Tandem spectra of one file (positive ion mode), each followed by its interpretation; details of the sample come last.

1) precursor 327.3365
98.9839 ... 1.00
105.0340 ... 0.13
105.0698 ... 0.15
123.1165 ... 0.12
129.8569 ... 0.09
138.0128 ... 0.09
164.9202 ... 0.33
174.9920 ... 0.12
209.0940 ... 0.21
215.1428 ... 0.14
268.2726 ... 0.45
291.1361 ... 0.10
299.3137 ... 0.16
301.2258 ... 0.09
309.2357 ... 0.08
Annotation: Tentative composition C20H43N2O+. This ion alone may not settle the call. Observed at 24.3 min.

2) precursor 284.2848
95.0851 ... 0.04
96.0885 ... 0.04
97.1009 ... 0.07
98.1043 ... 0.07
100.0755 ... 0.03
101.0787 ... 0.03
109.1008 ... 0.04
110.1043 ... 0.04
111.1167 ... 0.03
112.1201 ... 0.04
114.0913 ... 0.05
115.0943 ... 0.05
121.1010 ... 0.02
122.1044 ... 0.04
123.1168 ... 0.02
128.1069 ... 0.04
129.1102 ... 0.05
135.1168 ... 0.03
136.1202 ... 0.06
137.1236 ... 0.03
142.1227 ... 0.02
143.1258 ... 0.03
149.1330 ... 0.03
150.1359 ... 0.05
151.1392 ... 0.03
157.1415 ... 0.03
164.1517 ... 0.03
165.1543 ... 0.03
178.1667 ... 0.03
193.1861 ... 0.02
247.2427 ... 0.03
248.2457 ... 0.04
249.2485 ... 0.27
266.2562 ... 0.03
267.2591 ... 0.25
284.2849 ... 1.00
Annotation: Precursor loses NH3 to 267.2591, H2O + NH3 to 249.2485. Observed at 24.3 min.

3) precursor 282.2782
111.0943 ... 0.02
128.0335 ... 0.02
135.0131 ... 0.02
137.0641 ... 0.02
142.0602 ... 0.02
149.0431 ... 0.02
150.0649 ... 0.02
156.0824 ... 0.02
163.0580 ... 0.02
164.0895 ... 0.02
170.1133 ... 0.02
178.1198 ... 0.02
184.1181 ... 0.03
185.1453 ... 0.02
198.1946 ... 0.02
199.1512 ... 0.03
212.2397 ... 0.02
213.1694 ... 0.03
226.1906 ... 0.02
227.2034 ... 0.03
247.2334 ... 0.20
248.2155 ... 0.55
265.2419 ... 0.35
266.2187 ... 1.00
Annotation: Tentative composition C18H36NO+. Much of the strong signal is not assigned to this ion. Observed at 24.9 min.

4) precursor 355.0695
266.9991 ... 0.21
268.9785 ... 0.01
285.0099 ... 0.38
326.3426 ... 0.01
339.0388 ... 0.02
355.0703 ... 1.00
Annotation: Reads as siloxane background ion. Observed at 25.0 min.

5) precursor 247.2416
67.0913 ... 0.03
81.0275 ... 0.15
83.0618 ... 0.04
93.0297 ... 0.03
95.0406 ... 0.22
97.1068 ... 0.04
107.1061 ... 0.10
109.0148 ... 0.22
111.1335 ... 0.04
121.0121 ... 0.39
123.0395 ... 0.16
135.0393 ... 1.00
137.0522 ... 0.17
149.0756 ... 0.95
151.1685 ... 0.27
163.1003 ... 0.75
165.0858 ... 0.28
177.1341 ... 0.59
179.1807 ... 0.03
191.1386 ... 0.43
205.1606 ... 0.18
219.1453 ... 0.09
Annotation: Composition C18H31+; not identified further. This scan alone may not settle the call. Much of the strong signal is not assigned to this ion. Observed at 25.2 min.

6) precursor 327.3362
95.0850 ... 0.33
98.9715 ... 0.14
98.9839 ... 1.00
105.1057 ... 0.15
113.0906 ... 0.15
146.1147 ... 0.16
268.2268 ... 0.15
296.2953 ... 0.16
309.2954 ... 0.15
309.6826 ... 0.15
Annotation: Composition C20H43N2O+; not identified further. This scan alone may not settle the call. Observed at 25.2 min.

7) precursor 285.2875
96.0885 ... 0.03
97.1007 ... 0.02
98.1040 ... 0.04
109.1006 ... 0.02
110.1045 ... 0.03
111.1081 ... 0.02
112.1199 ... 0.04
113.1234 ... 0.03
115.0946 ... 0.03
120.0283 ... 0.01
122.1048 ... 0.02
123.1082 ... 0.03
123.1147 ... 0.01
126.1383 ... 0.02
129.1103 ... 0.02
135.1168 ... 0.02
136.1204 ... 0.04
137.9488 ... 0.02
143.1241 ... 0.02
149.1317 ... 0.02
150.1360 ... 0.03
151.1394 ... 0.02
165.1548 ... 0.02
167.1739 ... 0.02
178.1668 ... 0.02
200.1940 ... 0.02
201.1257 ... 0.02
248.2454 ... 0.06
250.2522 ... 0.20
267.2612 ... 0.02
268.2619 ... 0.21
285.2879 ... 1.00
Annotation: Precursor loses NH3 to 268.2619. Observed at 25.4 min.

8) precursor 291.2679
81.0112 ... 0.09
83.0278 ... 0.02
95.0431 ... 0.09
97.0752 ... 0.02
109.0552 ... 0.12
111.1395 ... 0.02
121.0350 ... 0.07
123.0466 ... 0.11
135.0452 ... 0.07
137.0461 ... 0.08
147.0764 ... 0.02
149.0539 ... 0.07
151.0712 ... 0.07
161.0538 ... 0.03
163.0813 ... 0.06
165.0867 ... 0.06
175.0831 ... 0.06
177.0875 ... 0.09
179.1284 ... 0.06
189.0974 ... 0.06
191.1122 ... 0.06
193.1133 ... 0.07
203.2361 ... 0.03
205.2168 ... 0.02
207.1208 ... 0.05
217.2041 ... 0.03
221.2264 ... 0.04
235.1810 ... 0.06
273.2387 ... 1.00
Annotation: Tentative composition C20H35O+. This scan alone may not settle the call. Much of the strong signal is not assigned to this ion. Observed at 25.9 min.

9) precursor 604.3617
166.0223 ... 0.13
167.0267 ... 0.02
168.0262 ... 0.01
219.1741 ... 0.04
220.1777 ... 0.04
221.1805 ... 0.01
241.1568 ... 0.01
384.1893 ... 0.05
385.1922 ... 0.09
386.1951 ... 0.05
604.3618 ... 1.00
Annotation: Tentative composition C34H49N3NaO5+. The selected precursor is its M+2 isotope peak. Observed at 25.9 min.

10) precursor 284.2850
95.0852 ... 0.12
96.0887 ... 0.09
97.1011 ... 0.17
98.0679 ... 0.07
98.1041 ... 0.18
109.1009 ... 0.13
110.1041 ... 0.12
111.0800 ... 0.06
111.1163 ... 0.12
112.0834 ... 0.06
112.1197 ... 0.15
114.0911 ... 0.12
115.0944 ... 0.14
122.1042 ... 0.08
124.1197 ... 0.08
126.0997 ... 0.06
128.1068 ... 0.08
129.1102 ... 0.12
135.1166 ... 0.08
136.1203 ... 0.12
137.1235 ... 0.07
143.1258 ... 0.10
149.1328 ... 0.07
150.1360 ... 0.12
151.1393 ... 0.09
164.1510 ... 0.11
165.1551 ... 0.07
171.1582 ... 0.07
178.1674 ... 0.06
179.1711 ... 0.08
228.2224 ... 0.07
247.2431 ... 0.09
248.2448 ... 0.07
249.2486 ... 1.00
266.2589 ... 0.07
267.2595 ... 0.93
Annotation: Precursor loses NH3 to 267.2595, H2O + NH3 to 249.2486. Observed at 26.0 min.

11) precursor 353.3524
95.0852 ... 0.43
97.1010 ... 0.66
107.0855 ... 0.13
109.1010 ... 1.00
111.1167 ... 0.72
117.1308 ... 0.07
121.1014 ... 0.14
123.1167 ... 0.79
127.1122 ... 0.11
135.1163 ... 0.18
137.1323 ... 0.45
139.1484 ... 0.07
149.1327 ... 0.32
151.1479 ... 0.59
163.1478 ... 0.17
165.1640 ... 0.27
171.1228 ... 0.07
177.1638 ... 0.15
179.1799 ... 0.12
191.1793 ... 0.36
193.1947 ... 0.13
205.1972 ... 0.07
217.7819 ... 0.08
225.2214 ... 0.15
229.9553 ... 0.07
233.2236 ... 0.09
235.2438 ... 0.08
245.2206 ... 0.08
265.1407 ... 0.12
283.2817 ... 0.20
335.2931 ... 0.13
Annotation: Tentative composition C22H45N2O+. This scan alone may not settle the call. Observed at 26.0 min.
Annotated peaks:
m/z 95.0852 C7H11+
m/z 97.1010 C7H13+
m/z 107.0855 C8H11+
m/z 109.1010 C8H13+
m/z 111.1167 C8H15+
m/z 121.1014 C9H13+
m/z 123.1167 C9H15+
m/z 127.1122 C8H15O+
m/z 135.1163 C10H15+
m/z 137.1323 C10H17+
m/z 139.1484 C10H19+
m/z 149.1327 C11H17+
m/z 151.1479 C11H19+
m/z 163.1478 C12H19+
m/z 165.1640 C12H21+
m/z 177.1638 C13H21+
m/z 179.1799 C13H23+
m/z 191.1793 C14H23+
m/z 193.1947 C14H25+
m/z 225.2214 C15H29O+

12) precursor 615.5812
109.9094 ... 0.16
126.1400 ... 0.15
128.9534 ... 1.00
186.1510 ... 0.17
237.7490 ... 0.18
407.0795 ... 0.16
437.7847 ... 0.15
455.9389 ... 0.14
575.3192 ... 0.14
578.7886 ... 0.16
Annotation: Reads as inorganic or metal-containing ion. Observed at 26.2 min.

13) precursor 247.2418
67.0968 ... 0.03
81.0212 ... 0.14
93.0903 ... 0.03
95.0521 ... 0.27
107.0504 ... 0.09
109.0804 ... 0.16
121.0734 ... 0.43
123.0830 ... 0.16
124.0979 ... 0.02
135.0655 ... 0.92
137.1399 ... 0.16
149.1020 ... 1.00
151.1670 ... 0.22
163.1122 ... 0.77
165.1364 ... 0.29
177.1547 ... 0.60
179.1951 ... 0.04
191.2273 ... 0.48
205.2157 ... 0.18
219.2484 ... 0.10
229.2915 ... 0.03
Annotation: Composition C18H31+; not identified further. This scan alone may not settle the call. Much of the strong signal is not assigned to this ion. Observed at 26.2 min.

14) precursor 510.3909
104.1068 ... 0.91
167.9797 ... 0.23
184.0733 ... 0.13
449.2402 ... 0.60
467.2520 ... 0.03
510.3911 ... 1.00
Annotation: A weak lead: LPC O-18:0, C26H56NO6P, [M+H]+. Observed at 26.4 min.
Annotated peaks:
m/z 104.1068 C5H14NO+
m/z 184.0733 C5H15NO4P+
m/z 510.3911 precursor

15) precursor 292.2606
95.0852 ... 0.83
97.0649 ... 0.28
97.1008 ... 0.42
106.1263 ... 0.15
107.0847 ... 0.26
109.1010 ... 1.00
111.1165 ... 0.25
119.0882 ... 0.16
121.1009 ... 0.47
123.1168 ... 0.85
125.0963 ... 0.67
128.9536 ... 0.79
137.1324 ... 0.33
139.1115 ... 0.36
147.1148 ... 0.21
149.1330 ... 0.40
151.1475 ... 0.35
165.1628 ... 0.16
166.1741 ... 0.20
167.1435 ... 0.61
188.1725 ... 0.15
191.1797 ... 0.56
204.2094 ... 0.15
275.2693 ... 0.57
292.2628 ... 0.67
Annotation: Small ions: 111.1165 C8H15+, 97.1008 C7H13+. Observed at 26.6 min.

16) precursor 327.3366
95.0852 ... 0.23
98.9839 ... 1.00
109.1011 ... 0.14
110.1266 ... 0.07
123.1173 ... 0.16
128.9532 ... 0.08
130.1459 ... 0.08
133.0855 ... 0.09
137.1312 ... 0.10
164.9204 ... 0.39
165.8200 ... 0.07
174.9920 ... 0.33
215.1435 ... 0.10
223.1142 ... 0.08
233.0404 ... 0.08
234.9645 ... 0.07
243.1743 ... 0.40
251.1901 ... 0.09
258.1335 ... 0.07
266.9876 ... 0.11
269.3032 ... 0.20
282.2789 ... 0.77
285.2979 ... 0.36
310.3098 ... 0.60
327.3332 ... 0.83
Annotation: Precursor loses NH3 to 310.3098, C2H7N to 282.2789. Small ions: 123.1173 C9H15+, 109.1011 C8H13+, 95.0852 C7H11+. Observed at 26.9 min.

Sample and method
Sample origin: Homo sapiens
MS platform: LTQ Orbitrap Velos
Time: 18 hours
Material: Calu-3 2B4 cells
Treatment: MERS-CoV expressing RFP infection
Method: lipidomics, positive mode
Study: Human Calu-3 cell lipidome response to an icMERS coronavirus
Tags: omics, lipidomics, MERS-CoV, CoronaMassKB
